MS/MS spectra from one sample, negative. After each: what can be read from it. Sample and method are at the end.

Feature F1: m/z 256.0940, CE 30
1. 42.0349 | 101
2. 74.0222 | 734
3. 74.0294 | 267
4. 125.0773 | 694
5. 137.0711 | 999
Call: The ion is C8H19NO6P-. This scan alone may not settle the call. Some main peaks are unassigned, so the spectrum may be mixed. Observed at 386 s.

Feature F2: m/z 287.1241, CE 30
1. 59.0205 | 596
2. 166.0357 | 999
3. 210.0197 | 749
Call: Ion formula probably C12H19N2O6-. Another ion of the same compound would help confirm this. Some main peaks are unassigned, so the spectrum may be mixed. Observed at 386 s.

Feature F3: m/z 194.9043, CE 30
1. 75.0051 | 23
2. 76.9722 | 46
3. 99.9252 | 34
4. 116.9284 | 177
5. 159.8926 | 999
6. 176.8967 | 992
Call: Likely inorganic or metal-containing ion. Confidence 0.80. Observed at 388 s.

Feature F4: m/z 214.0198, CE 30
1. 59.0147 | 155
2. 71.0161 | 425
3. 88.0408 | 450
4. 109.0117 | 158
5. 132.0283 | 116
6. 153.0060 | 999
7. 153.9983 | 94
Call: Fragments with one fitting formula: 88.0408 C3H6NO2-, 59.0147 C2H3O2-. Observed at 389 s.

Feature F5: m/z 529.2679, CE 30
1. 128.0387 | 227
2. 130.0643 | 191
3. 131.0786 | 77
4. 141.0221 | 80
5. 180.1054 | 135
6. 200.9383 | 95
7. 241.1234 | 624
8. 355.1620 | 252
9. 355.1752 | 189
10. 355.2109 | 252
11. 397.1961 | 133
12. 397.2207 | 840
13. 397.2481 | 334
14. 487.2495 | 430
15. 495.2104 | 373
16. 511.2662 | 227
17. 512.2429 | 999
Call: Mass differences fit NH3 to 512.2429. Candidate ion formulas, none certain: C24H41N4O7S-, score 0.39. Observed at 391 s.

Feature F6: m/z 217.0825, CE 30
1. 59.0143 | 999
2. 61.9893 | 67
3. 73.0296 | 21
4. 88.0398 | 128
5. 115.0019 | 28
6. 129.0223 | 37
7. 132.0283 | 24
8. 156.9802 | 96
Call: Ion formula probably C8H13N2O5-. Confidence 0.51. The spectrum may be mixed. Observed at 391 s.
Candidates for C8H14N2O5 [M-H]-, with the chance of each: CC(=O)OCC(NC(=O)C(C)N)C(=O)O (in silico) (0.13); other (0.87)
Fragment ions: 88.0398 C3H6NO2-; 59.0143 C2H3O2-

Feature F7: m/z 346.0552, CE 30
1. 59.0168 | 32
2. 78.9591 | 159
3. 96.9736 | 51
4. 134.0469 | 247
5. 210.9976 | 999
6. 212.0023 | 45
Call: The ion is C10H13N5O7P-. Observed at 391 s.

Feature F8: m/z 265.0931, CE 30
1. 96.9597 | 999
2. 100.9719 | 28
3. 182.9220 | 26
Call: The ion is C11H13N4O4-. Another ion of the same compound would help confirm this. Some main peaks are unassigned, so the spectrum may be mixed. The spectrum may be mixed. Observed at 393 s.

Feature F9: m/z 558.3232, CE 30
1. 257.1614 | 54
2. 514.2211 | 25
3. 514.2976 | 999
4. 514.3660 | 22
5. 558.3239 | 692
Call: Ion formula probably C24H44N7O8-. Confidence 0.55. Observed at 395 s.
Fragment ions: 558.3239 C24H44N7O8- precursor; 514.2976 C22H40N7O7-; 257.1614 C11H21N4O3-

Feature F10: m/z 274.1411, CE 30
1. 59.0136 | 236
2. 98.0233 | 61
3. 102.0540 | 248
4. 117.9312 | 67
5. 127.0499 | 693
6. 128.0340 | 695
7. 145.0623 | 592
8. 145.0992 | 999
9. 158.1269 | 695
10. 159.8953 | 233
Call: Mass differences fit C5H7NO3 to 145.0992. Fragments with one fitting formula: 59.0136 C2H3O2-. The spectrum may be mixed. Observed at 398 s.

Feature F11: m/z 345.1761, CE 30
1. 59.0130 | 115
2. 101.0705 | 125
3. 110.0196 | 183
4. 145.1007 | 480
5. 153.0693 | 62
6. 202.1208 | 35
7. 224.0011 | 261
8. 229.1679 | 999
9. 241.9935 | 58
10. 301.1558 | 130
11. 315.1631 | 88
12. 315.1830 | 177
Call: Ion formula probably C14H25N4O6-. This scan alone may not settle the call. Observed at 398 s.

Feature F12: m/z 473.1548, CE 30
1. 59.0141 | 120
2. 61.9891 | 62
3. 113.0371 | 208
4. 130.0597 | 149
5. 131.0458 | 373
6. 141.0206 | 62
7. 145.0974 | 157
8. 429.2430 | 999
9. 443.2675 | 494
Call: Fragments with one fitting formula: 145.0974 C6H13N2O2-, 59.0141 C2H3O2-. The spectrum may be mixed. Observed at 398 s.

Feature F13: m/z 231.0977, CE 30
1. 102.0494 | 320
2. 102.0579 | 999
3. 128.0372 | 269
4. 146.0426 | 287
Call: Ion formula probably C9H15N2O5-. Some main peaks are unassigned, so the spectrum may be mixed. Observed at 399 s.

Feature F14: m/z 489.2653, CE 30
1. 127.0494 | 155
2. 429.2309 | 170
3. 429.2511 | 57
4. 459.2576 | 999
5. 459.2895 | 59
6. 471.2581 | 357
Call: Mass differences fit H2O to 471.2581, CH2O to 459.2576. Observed at 399 s.

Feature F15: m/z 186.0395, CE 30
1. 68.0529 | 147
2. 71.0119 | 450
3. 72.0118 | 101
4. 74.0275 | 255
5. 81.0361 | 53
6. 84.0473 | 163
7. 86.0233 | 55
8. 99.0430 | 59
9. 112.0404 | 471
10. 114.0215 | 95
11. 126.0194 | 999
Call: Ion formula probably C7H8NO5-. This scan alone may not settle the call. Confidence 0.72. Observed at 399 s.
Fragment ions: 126.0194 C5H4NO3-; 112.0404 C5H6NO2-

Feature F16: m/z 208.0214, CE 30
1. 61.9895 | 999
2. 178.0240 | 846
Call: Ion formula probably C7H7NNaO5-. Another ion of the same compound would help confirm this. Observed at 399 s.

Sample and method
Source given for the study: Galaxea fascicularis, Clavularia inflata
Instrument: ABI Sciex 6600 TripleTOF
Sample metadata: method: HILIC, negative mode; treatment: control (27 °C); material: whole coral holobiont; time: 72 h; chromatography: HILIC; ACQUITY UPLC BEH Amide (100 x 2.1mm,1.7um)
Project: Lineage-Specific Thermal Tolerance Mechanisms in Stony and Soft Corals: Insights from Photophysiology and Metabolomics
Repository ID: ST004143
